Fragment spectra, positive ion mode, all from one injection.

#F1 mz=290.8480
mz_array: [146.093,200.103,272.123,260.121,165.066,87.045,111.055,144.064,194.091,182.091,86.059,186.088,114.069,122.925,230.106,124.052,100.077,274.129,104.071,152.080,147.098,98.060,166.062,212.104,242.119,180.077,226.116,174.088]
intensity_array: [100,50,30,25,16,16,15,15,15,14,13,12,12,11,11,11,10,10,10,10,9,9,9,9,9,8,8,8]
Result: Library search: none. No formula scored well. By mass alone: 87.045 C4H7O2+, 86.059 C4H8NO+. Retention 0.2 min.

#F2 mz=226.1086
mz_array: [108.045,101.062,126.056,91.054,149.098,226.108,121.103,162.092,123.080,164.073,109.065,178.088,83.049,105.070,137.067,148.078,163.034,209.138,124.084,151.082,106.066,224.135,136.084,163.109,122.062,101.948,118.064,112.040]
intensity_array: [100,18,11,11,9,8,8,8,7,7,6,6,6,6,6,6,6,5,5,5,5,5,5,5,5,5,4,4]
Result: Ion formula probably C11H16NO4+. Confidence 0.57. Retention 0.4 min.
Peaks: m/z 83.049 C5H7O+; m/z 91.054 C7H7+; m/z 105.070 C8H9+; m/z 106.066 C7H8N+; m/z 108.045 C6H6NO+; m/z 109.065 C7H9O+; m/z 112.040 C5H6NO2+; m/z 121.103 C9H13+; m/z 126.056 C6H8NO2+; m/z 149.098 C10H13O+ (CH3NO3 lost); m/z 162.092 C10H12NO+ (CH2O2 + H2O lost); m/z 226.108 C11H16NO4+ precursor

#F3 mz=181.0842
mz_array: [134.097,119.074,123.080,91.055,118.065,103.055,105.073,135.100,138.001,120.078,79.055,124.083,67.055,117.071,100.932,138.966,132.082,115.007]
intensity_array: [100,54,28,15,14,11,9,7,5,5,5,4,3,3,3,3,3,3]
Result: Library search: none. No formula scored well. By mass alone: 118.065 C8H8N+. Retention 0.6 min.

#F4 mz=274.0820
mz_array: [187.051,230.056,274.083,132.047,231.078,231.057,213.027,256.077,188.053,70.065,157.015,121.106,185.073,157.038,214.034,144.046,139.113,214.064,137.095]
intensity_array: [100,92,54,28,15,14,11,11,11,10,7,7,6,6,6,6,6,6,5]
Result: C13H12N3O4+; most likely C13H11N3O4 as [M+H]+. No structure assigned. Confidence 0.86. Retention 3.0 min.
Peaks: m/z 187.051 C10H7N2O2+ (C3H5NO2 lost); m/z 230.056 C11H8N3O3+ (C2H4O lost); m/z 231.078 C12H11N2O3+ (HNCO lost); m/z 274.083 C13H12N3O4+ precursor
Ranked candidates for C13H11N3O4 [M+H]+: O=c1nc2n(CCO)c3cc(O)ccc3cc-2c(=O)[nH]1 (in silico) 0.15; something else 0.85

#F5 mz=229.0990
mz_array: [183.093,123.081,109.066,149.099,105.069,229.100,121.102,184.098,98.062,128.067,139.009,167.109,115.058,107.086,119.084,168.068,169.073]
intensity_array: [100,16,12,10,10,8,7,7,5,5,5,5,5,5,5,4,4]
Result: Ion formula probably C13H13N2O2+. This spectrum alone may not be enough to confirm it. Confidence 0.62. Retention 3.0 min.
Peaks: m/z 109.066 C7H9O+; m/z 183.093 C12H11N2+ (CH2O2 lost); m/z 229.100 C13H13N2O2+ precursor
Ranked candidates for C13H12N2O2 [M+H]+: CC1=NC(C(=O)O)Cc2c1[nH]c1ccccc21 0.32; something else 0.68

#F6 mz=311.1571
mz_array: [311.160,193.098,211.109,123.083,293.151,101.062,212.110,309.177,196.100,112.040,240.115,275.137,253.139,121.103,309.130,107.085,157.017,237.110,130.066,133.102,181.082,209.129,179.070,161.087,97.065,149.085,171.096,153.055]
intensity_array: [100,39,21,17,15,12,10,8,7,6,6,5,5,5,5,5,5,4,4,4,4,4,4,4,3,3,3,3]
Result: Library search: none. No formula scored well. Mass differences fit 2 H2O to 275.137. By mass alone: 133.102 C10H13+, 130.066 C9H8N+, 121.103 C9H13+, 112.040 C5H6NO2+, 107.085 C8H11+. Retention 3.1 min.

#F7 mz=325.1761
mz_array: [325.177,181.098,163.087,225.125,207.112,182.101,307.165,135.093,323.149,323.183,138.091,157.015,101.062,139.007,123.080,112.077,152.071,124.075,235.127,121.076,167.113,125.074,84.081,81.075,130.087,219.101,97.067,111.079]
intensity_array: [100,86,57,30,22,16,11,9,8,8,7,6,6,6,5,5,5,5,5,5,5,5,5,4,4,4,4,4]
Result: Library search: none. Tentative formulas, best first: C16H25N2O5+ 0.90. The first would be C16H24N2O5 as [M+H]+. Assuming C16H25N2O5+: fragments: 307.165 C16H23N2O4+, 225.125 C11H17N2O3+, 207.112 C11H15N2O2+, 181.098 C9H13N2O2+, 163.087 C9H11N2O+, 157.015 C6H5O5+, 152.071 C8H10NO2+, 138.091 C8H12NO+, 135.093 C8H11N2+, 130.087 C6H12NO2+, 124.075 C7H10NO+, 121.076 C7H9N2+, 112.077 C6H10NO+, 84.081 C5H10N+. Mass differences fit H2O to 307.165. Retention 3.2 min.

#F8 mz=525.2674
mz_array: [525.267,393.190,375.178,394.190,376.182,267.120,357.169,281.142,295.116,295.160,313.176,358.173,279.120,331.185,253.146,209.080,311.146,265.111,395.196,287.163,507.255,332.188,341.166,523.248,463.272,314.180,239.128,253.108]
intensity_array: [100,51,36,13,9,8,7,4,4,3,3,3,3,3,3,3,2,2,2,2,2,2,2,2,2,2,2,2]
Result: Ion formula probably C25H42NaO10+. Confidence 0.51. Retention 3.3 min.
Peaks: m/z 253.146 C14H21O4+; m/z 267.120 C12H20NaO5+; m/z 295.116 C13H20NaO6+; m/z 311.146 C14H24NaO6+; m/z 375.178 C19H28NaO6+; m/z 393.190 C19H30NaO7+; m/z 525.267 C25H42NaO10+ precursor

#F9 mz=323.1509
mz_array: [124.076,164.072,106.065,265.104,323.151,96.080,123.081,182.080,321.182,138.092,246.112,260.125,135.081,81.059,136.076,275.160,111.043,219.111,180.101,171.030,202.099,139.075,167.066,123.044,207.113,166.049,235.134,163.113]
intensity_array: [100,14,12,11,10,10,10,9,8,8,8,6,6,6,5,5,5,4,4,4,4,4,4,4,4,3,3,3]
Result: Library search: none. Tentative formulas, best first: C18H19N4O2+ 0.28. By mass alone: 135.081 C9H11O+, 106.065 C7H8N+. Retention 3.4 min.

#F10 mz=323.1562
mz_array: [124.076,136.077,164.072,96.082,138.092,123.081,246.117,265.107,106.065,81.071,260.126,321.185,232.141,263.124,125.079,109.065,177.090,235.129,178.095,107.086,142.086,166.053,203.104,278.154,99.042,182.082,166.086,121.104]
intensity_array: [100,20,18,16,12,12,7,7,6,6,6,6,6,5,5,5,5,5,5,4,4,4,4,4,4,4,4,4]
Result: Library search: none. Tentative formulas, best first: C11H23N4O7+ 0.10. By mass alone: 136.077 C8H10NO+, 96.082 C6H10N+, 81.071 C6H9+. Commonly read as 136.077 (tyrosine immonium), though other structures fit. Retention 3.4 min.

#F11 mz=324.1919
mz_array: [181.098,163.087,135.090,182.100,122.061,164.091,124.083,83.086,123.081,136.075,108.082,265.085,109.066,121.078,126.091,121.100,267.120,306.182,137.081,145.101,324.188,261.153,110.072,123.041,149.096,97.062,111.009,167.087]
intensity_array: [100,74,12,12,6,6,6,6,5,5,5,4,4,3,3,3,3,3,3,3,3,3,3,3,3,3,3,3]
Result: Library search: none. Tentative formulas, best first: C16H26N3O4+ 0.83. The first would be C16H25N3O4 as [M+H]+. Assuming C16H26N3O4+: fragment formulas: 181.098 C9H13N2O2+, 163.087 C9H11N2O+, 136.075 C8H10NO+, 122.061 C7H8NO+, 108.082 C7H10N+, 83.086 C6H11+. Retention 3.5 min.

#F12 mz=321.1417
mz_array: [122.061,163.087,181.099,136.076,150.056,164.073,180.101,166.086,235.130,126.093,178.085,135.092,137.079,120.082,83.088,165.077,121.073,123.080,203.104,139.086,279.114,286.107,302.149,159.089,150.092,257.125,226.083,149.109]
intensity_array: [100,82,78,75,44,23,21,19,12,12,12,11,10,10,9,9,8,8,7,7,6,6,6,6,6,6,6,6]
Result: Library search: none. No formula scored well. By mass alone: 135.092 C8H11N2+, 126.093 C7H12NO+, 122.061 C7H8NO+, 120.082 C8H10N+. Retention 3.5 min.

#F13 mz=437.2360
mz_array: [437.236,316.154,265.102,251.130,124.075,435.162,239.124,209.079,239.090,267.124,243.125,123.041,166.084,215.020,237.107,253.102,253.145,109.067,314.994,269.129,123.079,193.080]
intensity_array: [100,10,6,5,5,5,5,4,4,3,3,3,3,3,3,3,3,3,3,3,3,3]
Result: Ion formula C18H38NaO10+; adduct and structure open. Another ion of the same compound would help confirm this. Retention 3.5 min.

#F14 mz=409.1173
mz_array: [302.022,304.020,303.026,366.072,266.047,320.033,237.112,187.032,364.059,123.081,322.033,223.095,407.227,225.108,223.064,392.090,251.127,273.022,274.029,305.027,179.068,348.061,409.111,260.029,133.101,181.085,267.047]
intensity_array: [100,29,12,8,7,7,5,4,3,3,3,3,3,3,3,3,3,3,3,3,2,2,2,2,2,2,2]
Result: Ion formula probably C19H22ClN2O6+. Some main peaks are unassigned, so the spectrum may be mixed. Retention 3.6 min.

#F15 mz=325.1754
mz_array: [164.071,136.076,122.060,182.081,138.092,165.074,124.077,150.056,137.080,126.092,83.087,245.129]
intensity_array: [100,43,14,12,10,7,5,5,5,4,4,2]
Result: Ion formula probably C16H25N2O5+. This spectrum alone may not be enough to confirm it. Confidence 0.72. Retention 3.6 min.
Peaks: m/z 122.060 C7H8NO+; m/z 124.077 C7H10NO+; m/z 136.076 C8H10NO+; m/z 138.092 C8H12NO+; m/z 150.056 C8H8NO2+; m/z 164.071 C9H10NO2+; m/z 182.081 C9H12NO3+

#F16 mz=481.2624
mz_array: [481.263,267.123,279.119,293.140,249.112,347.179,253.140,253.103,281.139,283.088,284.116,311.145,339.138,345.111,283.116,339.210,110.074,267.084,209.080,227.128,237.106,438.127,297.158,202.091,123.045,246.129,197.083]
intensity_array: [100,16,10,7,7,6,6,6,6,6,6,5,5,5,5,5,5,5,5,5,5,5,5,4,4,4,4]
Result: Ion formula probably C20H42NaO11+. Another ion of the same compound would help confirm this. Retention 3.7 min.

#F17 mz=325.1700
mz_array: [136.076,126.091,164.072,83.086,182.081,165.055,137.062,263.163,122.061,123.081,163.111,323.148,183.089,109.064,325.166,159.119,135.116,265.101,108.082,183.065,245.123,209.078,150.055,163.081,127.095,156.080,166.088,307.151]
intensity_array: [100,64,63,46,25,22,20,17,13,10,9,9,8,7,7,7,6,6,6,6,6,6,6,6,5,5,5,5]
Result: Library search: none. No formula scored well. By mass alone: 166.088 C9H12NO2+, 122.061 C7H8NO+, 108.082 C7H10N+, 83.086 C6H11+. Retention 3.8 min.

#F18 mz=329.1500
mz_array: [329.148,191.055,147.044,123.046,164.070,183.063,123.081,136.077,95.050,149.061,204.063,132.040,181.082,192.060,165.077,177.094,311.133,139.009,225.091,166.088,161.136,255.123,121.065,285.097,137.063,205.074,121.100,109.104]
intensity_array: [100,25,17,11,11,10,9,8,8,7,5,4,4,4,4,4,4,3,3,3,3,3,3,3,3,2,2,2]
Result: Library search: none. No formula scored well. By mass alone: 95.050 C6H7O+. Retention 3.9 min.

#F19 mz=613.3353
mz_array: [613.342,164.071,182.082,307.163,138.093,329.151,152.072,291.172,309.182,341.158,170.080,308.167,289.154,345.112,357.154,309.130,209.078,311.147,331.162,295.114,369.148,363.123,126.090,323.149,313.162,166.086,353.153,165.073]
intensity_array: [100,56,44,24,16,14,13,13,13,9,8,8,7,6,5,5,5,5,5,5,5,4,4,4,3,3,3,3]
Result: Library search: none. No formula scored well. By mass alone: 152.072 C8H10NO2+, 138.093 C8H12NO+. Retention 3.9 min.

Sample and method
Source given for the study: Homo sapiens
Instrument: maXis
This injection: method: C18 RP-UHPLC, positive polarity, Bruker maXis Impact; extract: ethanol
Study: CIAO C18-LC-MS/MS Positive Polarity
MassIVE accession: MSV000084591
